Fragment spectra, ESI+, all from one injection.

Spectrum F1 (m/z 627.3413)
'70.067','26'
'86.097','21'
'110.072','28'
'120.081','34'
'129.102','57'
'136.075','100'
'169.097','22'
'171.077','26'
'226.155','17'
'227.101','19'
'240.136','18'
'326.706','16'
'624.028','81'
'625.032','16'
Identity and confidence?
Fragments with one fitting formula: 120.081 C8H10N+, 86.097 C5H12N+. Commonly read as 120.081 (phenylalanine immonium), though other structures fit. No confident formula. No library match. Eluted at 4.1 min.

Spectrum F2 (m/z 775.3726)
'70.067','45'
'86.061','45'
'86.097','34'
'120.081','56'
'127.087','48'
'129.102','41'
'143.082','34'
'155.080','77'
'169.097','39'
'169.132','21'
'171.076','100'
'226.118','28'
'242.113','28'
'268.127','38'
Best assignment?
Fragments with one fitting formula: 127.087 C6H11N2O+, 120.081 C8H10N+, 86.097 C5H12N+, 86.061 C4H8NO+. Commonly read as 120.081 (phenylalanine immonium), 86.097 (leucine or isoleucine immonium), though other structures fit. No confident formula. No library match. Eluted at 4.1 min.

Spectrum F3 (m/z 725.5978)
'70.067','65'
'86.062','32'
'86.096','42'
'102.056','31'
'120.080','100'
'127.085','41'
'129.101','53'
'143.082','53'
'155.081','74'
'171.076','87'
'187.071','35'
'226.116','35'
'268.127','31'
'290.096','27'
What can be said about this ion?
Fragments with one fitting formula: 102.056 C4H8NO2+, 86.096 C5H12N+. Commonly read as 86.096 (leucine or isoleucine immonium), though other structures fit. No confident formula. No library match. Eluted at 4.1 min.

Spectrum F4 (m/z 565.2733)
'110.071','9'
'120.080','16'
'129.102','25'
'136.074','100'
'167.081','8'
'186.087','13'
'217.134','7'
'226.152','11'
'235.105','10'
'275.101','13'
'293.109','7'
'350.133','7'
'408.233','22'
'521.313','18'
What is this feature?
No confident formula. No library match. Eluted at 4.1 min.

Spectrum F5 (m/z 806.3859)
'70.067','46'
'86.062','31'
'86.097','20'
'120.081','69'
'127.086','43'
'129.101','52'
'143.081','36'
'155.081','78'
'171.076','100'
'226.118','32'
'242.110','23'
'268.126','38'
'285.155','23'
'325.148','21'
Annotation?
Fragments with one fitting formula: 120.081 C8H10N+, 86.097 C5H12N+. Commonly read as 120.081 (phenylalanine immonium), 86.097 (leucine or isoleucine immonium), though other structures fit. No confident formula. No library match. Eluted at 4.1 min.

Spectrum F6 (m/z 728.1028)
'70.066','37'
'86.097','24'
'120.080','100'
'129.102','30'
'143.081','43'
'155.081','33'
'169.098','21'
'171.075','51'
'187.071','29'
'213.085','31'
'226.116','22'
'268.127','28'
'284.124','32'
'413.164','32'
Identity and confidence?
Fragments with one fitting formula: 143.081 C6H11N2O2+, 120.080 C8H10N+, 86.097 C5H12N+, 70.066 C4H8N+. Commonly read as 120.080 (phenylalanine immonium), 86.097 (leucine or isoleucine immonium), 70.066 (proline immonium), though other structures fit. No confident formula. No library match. Eluted at 4.1 min.

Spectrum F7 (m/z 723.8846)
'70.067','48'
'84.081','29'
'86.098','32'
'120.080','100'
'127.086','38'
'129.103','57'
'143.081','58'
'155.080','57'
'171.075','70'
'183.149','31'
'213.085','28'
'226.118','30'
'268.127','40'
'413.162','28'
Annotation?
Fragments with one fitting formula: 129.103 C6H13N2O+, 84.081 C5H10N+. Commonly read as 84.081 (lysine or pipecolate immonium), though other structures fit. No confident formula. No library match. Eluted at 4.2 min.

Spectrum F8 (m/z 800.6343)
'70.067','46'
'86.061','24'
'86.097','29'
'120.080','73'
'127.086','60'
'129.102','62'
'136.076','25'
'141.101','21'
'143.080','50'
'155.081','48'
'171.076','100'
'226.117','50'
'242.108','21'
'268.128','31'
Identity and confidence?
Fragments with one fitting formula: 86.097 C5H12N+, 86.061 C4H8NO+. Commonly read as 86.097 (leucine or isoleucine immonium), though other structures fit. No confident formula. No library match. Eluted at 4.2 min.

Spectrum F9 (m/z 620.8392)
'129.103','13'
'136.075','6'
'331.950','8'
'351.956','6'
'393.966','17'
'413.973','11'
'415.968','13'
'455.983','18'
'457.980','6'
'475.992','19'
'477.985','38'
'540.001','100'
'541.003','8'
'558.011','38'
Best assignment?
Likely inorganic or metal-containing ion. Eluted at 4.2 min.

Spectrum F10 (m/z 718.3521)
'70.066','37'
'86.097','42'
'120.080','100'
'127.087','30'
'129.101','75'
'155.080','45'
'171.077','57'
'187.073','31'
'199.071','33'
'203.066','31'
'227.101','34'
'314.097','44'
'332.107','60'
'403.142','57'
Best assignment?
Fragments with one fitting formula: 86.097 C5H12N+, 70.066 C4H8N+. Commonly read as 86.097 (leucine or isoleucine immonium), 70.066 (proline immonium), though other structures fit. No confident formula. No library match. Eluted at 4.3 min.

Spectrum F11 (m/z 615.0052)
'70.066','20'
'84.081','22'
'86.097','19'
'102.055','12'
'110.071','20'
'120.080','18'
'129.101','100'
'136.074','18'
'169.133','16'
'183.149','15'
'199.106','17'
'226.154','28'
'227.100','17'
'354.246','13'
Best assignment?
Fragments with one fitting formula: 102.055 C4H8NO2+, 86.097 C5H12N+, 84.081 C5H10N+, 70.066 C4H8N+. Commonly read as 84.081 (lysine or pipecolate immonium), 70.066 (proline immonium), though other structures fit. No confident formula. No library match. Eluted at 4.3 min.

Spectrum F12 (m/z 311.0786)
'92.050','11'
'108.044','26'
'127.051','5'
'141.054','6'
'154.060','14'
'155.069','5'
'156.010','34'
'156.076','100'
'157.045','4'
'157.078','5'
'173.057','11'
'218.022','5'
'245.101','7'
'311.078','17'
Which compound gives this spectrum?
Likely Sulfadimethoxine, COc1cc(NS(=O)(=O)c2ccc(N)cc2)nc(OC)n1 (C12H14N4O4S, [M+H]+). Class: Benzene and substituted derivatives. Eluted at 4.4 min.
Assigned peaks: m/z 311.078 precursor; m/z 218.022 C6H8N3O4S+ (*S(=O)(=O)Nc1cc(OC)nc(OC)n1); m/z 173.057 C6H9N2O4+; m/z 156.076 C6H10N3O2+ (*Nc1cc(OC)nc(OC)n1); m/z 156.010 C4H4N4OS+•; m/z 154.060 C6H8N3O2+ (*Nc1cc(OC)nc(OC)n1); m/z 141.054 C7H9O3+; m/z 127.051 C5H7N2O2+; m/z 108.044 C6H6NO+; m/z 92.050 C6H6N+ (*c1ccc(N)cc1)
Ranked candidates for C12H14N4O4S [M+H]+: Sulfadimethoxine, COc1cc(NS(=O)(=O)c2ccc(N)cc2)nc(OC)n1, p=0.78; sulphamoprine, COc1cc(OC)nc(NS(=O)(=O)c2ccc(N)cc2)n1, p=0.09; Sulfadoxine, COc1ncnc(NS(=O)(=O)c2ccc(N)cc2)c1OC, p=0.05; something else, p=0.08

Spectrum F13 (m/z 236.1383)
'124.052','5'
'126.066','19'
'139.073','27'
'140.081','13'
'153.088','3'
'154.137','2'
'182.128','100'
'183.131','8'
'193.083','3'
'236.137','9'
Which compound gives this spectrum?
Tentative formulas, best first: C12H18N3O2+ 0.58. Top candidate: [M+H]+ of C12H17N3O2. If C12H18N3O2+: assigned ions: 182.128 C9H16N3O+, 140.081 C6H10N3O+, 126.066 C5H8N3O+. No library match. Eluted at 4.4 min.

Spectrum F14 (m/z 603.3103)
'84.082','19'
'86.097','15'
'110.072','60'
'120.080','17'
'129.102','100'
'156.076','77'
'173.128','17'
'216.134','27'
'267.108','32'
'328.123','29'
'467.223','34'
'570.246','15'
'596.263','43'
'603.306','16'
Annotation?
Fragments with one fitting formula: 86.097 C5H12N+, 84.082 C5H10N+. Commonly read as 84.082 (lysine or pipecolate immonium), though other structures fit. No confident formula. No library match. Eluted at 4.5 min.

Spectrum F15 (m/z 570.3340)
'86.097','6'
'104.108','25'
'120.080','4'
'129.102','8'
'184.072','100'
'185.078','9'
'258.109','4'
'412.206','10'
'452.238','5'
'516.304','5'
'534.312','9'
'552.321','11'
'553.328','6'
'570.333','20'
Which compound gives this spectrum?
Fragments with one fitting formula: 104.108 C5H14NO+, 86.097 C5H12N+. Commonly read as 104.108 (choline), though other structures fit. No confident formula. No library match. Eluted at 4.5 min.

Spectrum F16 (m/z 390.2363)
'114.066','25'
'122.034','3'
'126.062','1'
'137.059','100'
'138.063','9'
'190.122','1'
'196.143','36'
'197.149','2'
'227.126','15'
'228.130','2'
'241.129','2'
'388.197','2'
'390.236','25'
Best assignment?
Tentative formulas, best first: C21H32N3O4+ 0.26. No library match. Eluted at 4.6 min.

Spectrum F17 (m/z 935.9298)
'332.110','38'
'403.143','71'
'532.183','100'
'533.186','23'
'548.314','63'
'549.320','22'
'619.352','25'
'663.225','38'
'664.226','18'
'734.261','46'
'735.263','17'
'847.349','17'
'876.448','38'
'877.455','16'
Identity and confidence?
No confident formula. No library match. Eluted at 4.7 min.

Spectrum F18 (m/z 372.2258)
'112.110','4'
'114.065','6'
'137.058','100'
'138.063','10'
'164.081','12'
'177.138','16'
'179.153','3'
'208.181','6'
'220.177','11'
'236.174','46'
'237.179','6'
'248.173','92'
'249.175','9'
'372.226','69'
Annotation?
Ion C21H30N3O3+, likely [M+H]+ of C21H29N3O3; structure open. Eluted at 5.0 min.
Assigned peaks: m/z 372.226 precursor; m/z 236.174 C13H22N3O+; m/z 208.181 C12H22N3+; m/z 177.138 C11H17N2+; m/z 164.081 C8H10N3O+; m/z 137.058 C6H7N3O+•; m/z 114.065 C4H8N3O+

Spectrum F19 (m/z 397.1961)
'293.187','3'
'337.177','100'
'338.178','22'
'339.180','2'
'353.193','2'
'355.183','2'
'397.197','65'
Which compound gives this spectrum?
Best ion formula, uncertain: C22H30NaO5+. Eluted at 6.4 min.
Assigned peaks: m/z 397.197 precursor; m/z 337.177 C20H26NaO3+ loss of C2H4O2

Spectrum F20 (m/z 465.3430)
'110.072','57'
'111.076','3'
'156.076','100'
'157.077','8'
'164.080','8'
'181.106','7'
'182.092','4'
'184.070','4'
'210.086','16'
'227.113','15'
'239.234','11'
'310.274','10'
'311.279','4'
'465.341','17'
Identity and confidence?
[M+H]+ of C25H44N4O4; a weak lead is CCCCCCCCCCCCCCCC(=O)NCCC(=O)NC(Cc1cnc[nH]1)C(=O)O or something close to it. Eluted at 6.6 min.
Assigned peaks: m/z 465.341 precursor; m/z 310.274 C19H36NO2+; m/z 227.113 C9H15N4O3+; m/z 210.086 C9H12N3O3+; m/z 156.076 C6H10N3O2+; m/z 110.072 C5H8N3+
Ranked candidates for C25H44N4O4 [M+H]+: CCCCCCCCCCCCCCCC(=O)NCCC(=O)NC(Cc1cnc[nH]1)C(=O)O, p=0.68; something else, p=0.32

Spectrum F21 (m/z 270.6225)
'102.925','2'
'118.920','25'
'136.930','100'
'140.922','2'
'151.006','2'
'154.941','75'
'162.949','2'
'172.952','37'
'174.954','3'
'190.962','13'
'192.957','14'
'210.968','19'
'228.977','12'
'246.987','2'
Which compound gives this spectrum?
Likely inorganic or metal-containing ion. Eluted at 6.8 min.

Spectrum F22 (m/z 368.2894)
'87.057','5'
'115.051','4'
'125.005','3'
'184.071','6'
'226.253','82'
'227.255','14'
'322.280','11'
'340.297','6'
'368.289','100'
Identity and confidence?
Tentative formulas, best first: C20H38N3O3+ 0.64. Top candidate: [M+H]+ of C20H37N3O3. If C20H38N3O3+: fragment formulas: 340.297 C19H38N3O2+, 226.253 C15H32N+, 115.051 C4H7N2O2+. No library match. Eluted at 6.8 min.

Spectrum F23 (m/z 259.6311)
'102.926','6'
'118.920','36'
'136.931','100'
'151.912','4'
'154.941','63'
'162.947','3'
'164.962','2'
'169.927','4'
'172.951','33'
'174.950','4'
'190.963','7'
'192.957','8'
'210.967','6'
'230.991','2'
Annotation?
Likely inorganic or metal-containing ion. Eluted at 7.1 min.

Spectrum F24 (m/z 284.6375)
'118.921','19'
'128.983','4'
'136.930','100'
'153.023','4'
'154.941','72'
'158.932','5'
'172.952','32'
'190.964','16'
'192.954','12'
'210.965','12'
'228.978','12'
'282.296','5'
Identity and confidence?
Likely inorganic or metal-containing ion. Eluted at 7.2 min.

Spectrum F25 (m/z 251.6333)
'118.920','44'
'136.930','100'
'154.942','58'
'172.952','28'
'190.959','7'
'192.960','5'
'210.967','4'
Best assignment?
Likely inorganic or metal-containing ion. Eluted at 7.3 min.

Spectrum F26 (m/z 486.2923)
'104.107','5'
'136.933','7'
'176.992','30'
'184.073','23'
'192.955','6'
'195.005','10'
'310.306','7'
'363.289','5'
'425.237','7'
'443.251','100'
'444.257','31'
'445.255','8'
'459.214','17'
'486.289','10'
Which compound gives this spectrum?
Likely the lipid LPE O-18:2 (C23H46NO6P, [M+Na]+). Eluted at 7.3 min.
Assigned peaks: m/z 443.251 C21H41NaO6P+ loss of C2H5N; m/z 363.289 C21H40NaO3+; m/z 176.992 C3H7NaO5P+; m/z 104.107 C5H14NO+

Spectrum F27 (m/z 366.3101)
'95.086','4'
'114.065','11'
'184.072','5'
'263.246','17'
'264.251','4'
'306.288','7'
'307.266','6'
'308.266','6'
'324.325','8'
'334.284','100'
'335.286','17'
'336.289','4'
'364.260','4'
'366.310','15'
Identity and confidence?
Losses from the precursor: CH4O to 334.284. Fragments with one fitting formula: 114.065 C4H8N3O+. Tentative formulas, best first: C21H40N3O2+ 0.20. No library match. Eluted at 7.4 min.

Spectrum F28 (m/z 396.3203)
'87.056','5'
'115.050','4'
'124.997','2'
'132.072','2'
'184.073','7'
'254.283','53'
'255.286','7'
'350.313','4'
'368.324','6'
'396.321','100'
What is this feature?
Fragments with one fitting formula: 87.056 C3H7N2O+. Tentative formulas, best first: C22H42N3O3+ 0.33. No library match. Eluted at 7.5 min.

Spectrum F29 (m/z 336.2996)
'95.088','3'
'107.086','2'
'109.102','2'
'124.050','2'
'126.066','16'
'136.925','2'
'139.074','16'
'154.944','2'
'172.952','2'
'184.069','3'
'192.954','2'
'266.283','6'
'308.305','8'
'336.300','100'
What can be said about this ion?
Ion C20H38N3O+, likely [M+H]+ of C20H37N3O; structure open. Eluted at 7.7 min.
Assigned peaks: m/z 336.300 precursor; m/z 308.305 C19H38N3+ loss of CO; m/z 266.283 C18H36N+ loss of C2H2N2O; m/z 139.074 C6H9N3O+•; m/z 126.066 C5H8N3O+; m/z 124.050 C5H6N3O+; m/z 109.102 C8H13+; m/z 107.086 C8H11+

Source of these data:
Source given for the study: food metagenome
MS platform: maXis
Food type: Chicken_NS_as_to_part_roasted_broiled_or_baked_NS_as_to_skin_eaten
Method: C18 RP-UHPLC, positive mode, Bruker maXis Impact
Material: broiler chicken
Setting: food
Extract: ethanol
Dataset: GFOP - Food subset - Ion Identity Networking
